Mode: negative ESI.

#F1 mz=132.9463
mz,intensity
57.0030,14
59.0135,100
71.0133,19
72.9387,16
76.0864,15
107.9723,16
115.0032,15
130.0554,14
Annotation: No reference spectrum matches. Formula: undetermined. RT 897 s. CE 35.

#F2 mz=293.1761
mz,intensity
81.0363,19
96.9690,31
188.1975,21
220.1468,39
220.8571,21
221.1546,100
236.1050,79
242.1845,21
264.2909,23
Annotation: Composition C17H25O4-; not identified further. Likely class: Prenol lipids. A better scan would help confirm this. (p = 0.98). RT 896 s. CE 35.
Peak assignments: 220.1468 = C14H20O2-•; 221.1546 = C14H21O2- (C3H4O2 lost); 236.1050 = C13H16O4-•

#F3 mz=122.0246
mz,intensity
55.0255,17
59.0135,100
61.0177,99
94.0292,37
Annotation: Composition C6H4NO2-; not identified further. A better scan would help confirm this. RT 897 s. CE 35.

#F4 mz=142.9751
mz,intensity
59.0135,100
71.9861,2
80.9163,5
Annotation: Best ion formula, uncertain: C2H4ClO5-. This ion alone may not settle the call. (p = 0.89) The spectrum may be mixed. RT 898 s. CE 35.

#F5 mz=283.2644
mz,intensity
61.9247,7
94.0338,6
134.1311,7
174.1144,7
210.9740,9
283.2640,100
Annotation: Best ion formula, uncertain: C18H35O2-. RT 899 s. CE 35.

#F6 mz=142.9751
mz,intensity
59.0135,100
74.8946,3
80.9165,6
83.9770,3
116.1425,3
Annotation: Best ion formula, uncertain: C2H4ClO5-. This ion alone may not settle the call. (p = 0.85) The spectrum may be mixed. RT 893 s. CE 35.

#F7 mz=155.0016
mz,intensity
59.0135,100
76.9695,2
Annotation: Best ion formula, uncertain: C3H7O5S-. The call may need more than this one scan. (p = 0.84). RT 897 s. CE 35.
Peak assignments: 59.0135 = C2H3O2- (CH4O3S lost)
Structure candidates for C3H8O5S [M-H]-, most likely first: LLQ, O=S(=O)(O)CC(O)CO: 45%; 2,2-dihydroxypropane-1-sulfonic acid, CC(O)(O)CS(=O)(=O)O: 3%; something else: 52%

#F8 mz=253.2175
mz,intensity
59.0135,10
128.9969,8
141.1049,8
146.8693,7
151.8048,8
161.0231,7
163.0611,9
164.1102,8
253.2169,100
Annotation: Best ion formula, uncertain: C16H29O2-. RT 895 s. CE 35.

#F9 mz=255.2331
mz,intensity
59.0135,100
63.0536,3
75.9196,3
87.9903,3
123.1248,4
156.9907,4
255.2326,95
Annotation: Ion C16H31O2-, likely [M-H]- of C16H32O2; structure open. (p = 0.86). RT 898 s. CE 35.
Peak assignments: 59.0135 = C2H3O2- (C14H28 lost); 255.2326 = precursor
Structure candidates for C16H32O2 [M-H]-, most likely first: Tetradecyl acetate, CCCCCCCCCCCCCCOC(C)=O: 15%; tetradecan-2-yl acetate, CCCCCCCCCCCCC(C)OC(C)=O: 4%; tetradecan-6-yl acetate, CCCCCCCCC(CCCCC)OC(C)=O: 4%; tetradecan-7-yl acetate, CCCCCCCC(CCCCCC)OC(C)=O: 3%; something else: 74%

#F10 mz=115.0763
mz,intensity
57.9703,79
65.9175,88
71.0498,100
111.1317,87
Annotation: Best ion formula, uncertain: C6H11O2-. Some main peaks are unassigned, so the spectrum may be mixed. The spectrum may be mixed. RT 898 s. CE 35.

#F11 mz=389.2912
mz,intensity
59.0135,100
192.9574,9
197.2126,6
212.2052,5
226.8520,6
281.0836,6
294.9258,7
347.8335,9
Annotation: Best ion formula, uncertain: C21H41O6-. (p = 0.70). RT 894 s. CE 35.
Peak assignments: 59.0135 = C2H3O2-

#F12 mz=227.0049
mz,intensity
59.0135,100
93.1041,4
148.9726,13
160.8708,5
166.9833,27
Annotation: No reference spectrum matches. Candidate ion formulas, none certain: C6H11O5S2- (score 0.20, explains 66%). Neutral losses: C2H4O2 to 166.9833. RT 899 s. CE 35.

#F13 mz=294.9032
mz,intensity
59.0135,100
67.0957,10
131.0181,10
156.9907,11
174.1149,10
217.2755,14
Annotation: Probably not a sample metabolite as such: salt cluster ion, C4H6O8ClK2-. A better scan would help confirm this. (p = 0.95). RT 894 s. CE 35.

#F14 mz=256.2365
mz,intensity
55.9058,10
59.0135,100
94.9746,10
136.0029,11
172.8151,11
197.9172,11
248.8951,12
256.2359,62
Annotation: Composition C16H31O2-; not identified further. What was isolated is the M+1 isotope of that ion. (p = 0.98). RT 894 s. CE 35.

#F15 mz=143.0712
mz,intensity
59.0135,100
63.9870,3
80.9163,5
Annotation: Ion C7H11O3-, likely [M-H]- of C7H12O3; structure open. (p = 0.89) The spectrum may be mixed. RT 895 s. CE 35.
Peak assignments: 59.0135 = C2H3O2- (C5H8O lost)

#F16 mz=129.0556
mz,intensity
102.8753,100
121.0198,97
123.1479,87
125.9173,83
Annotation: Best ion formula, uncertain: C6H9O3-. A better scan would help confirm this. Some main peaks are unassigned, so the spectrum may be mixed. RT 899 s. CE 35.

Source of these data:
Source: Vibrio cholerae
Instrument: Thermo Fusion Orbitrap
Study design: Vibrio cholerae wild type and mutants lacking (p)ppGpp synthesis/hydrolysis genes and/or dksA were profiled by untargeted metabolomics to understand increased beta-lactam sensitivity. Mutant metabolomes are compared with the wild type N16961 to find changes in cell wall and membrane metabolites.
Run details: strain: N16961 background; method: hilic neg; material: bacterial cells
Project: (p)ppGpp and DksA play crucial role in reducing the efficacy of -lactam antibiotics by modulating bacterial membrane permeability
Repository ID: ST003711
